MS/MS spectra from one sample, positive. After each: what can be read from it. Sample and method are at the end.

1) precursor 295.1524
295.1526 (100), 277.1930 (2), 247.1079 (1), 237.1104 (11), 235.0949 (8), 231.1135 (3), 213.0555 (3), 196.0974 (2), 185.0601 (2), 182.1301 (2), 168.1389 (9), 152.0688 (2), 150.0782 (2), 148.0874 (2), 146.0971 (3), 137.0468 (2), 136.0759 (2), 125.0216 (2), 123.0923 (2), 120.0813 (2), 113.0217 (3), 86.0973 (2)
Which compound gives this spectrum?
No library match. Formula candidates: C12H19N6O3+, score 0.14. Low-mass fragments fit 150.0782 C6H8N5+, 148.0874 C8H10N3+, 146.0971 C10H12N+, 137.0468 C5H5N4O+, 123.0923 C7H11N2+, 120.0813 C8H10N+, 86.0973 C5H12N+. tR 2.6 min.

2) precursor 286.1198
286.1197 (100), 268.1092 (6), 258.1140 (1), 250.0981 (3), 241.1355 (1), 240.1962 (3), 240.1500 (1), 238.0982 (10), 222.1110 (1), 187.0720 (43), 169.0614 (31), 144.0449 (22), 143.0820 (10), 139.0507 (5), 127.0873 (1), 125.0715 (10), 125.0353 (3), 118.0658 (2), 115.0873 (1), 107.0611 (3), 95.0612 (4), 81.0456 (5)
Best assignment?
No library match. Formula: undetermined. Losses from the precursor: H2O to 268.1092. Low-mass fragments fit 139.0507 C6H7N2O2+, 125.0715 C6H9N2O+, 125.0353 C5H5N2O2+, 107.0611 C6H7N2+, 95.0612 C5H7N2+, 81.0456 C4H5N2+. tR 2.6 min.

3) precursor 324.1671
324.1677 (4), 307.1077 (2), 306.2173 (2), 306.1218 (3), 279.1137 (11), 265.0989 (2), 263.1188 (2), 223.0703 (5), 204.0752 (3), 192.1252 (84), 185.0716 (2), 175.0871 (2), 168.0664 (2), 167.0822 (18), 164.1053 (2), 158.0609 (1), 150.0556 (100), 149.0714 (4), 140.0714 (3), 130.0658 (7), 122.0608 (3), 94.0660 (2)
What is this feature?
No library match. Formula: undetermined. Losses from the precursor: C5H8O4 to 192.1252. Low-mass fragments fit 167.0822 C8H11N2O2+, 130.0658 C9H8N+. tR 2.6 min.

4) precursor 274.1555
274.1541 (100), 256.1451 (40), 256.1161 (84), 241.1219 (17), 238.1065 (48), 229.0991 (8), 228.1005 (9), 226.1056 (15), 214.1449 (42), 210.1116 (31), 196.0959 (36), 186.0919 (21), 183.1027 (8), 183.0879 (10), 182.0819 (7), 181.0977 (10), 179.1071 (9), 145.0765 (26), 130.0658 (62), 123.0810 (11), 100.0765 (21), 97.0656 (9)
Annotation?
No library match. Formula: undetermined. Losses from the precursor: H2O to 256.1451. Low-mass fragments fit 145.0765 C9H9N2+, 130.0658 C9H8N+, 123.0810 C8H11O+, 100.0765 C5H10NO+, 97.0656 C6H9O+. tR 2.6 min.

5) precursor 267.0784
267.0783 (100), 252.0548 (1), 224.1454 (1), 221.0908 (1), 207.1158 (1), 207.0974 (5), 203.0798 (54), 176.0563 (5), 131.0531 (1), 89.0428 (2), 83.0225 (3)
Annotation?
Ion C10H16N2NaO3S+, likely [M+Na]+ of C10H16N2O3S; structure open. Likely class: Carboxylic acids and derivatives. This ion alone may not settle the call. tR 2.5 min.
Assigned peaks: 203.0798 C9H12N2NaO2+; 267.0783 C10H16N2NaO3S+ (precursor)

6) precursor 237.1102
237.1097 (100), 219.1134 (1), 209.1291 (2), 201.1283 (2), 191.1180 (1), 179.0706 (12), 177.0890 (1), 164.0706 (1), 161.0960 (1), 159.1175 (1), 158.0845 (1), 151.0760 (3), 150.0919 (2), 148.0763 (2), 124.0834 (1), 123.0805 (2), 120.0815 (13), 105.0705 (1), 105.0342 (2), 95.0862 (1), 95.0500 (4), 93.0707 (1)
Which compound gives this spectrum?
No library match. Formula: undetermined. Low-mass fragments fit 120.0815 C8H10N+, 95.0862 C7H11+, 95.0500 C6H7O+, 93.0707 C7H9+. tR 2.6 min.

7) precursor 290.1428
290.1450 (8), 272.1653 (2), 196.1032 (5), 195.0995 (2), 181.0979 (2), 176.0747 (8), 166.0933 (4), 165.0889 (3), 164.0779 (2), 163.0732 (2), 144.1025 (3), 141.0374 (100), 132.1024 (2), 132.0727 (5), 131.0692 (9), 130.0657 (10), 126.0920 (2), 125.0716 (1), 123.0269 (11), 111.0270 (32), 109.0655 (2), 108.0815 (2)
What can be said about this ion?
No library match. Formula candidates: C13H24NO4S+, score 0.83. Top candidate: [M+H]+ of C13H23NO4S. Assuming C13H24NO4S+: assigned ions: 176.0747 C7H14NO2S+, 141.0374 C7H9OS+, 130.0657 C9H8N+, 123.0269 C7H7S+, 111.0270 C6H7S+. tR 2.6 min.

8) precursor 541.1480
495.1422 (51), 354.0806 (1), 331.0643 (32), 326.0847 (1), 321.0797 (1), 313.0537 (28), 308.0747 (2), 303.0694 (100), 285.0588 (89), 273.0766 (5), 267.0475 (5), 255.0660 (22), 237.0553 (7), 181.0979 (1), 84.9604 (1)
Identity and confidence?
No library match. Formula candidates: C26H25N2O11+, score 0.53; C27H29N2O6S2+, score 0.25. Assuming C26H25N2O11+: assigned ions: 495.1422 C25H23N2O9+, 303.0694 C7H15N2O11+, 273.0766 C15H13O5+, 267.0475 C7H11N2O9+, 255.0660 C15H11O4+, 237.0553 C15H9O3+. Losses from the precursor: CH2O2 to 495.1422. tR 2.5 min.

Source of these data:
The study covers: Epicoccum, Bacillus
Instrument: Q Exactive
Preparation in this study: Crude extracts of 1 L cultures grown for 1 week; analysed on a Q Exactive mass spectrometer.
Sample: material: crude extract of culture; time: 1 week
Project: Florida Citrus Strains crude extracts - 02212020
